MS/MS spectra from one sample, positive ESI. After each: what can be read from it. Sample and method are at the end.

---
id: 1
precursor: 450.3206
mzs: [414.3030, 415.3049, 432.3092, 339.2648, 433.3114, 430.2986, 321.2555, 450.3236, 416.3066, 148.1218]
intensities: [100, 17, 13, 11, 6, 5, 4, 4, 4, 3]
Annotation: The ion is C26H44NO5+. This scan alone may not settle the call. RT = 5.0 min

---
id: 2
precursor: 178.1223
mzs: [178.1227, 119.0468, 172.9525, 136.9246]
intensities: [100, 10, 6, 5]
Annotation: Best ion formula, uncertain: C11H16NO+. RT = 5.0 min

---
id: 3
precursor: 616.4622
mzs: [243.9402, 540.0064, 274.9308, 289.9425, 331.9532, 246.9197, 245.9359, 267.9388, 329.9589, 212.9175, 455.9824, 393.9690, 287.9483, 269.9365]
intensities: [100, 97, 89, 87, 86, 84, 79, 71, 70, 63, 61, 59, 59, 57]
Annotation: Best ion formula, uncertain: C30H66NO11+. This scan alone may not settle the call. Much of the strong signal is not assigned to this ion. RT = 5.1 min

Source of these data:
Organism or sample type: Homo sapiens
MS platform: maXis
Preparation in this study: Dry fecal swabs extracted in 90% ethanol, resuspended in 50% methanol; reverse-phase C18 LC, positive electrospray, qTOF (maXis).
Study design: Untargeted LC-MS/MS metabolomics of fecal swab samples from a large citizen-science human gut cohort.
Material: feces
Extract: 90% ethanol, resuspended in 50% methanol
Clinical group: unhealthy (not otherwise specified)
Dataset: AmericanGut3K dataset
Accession: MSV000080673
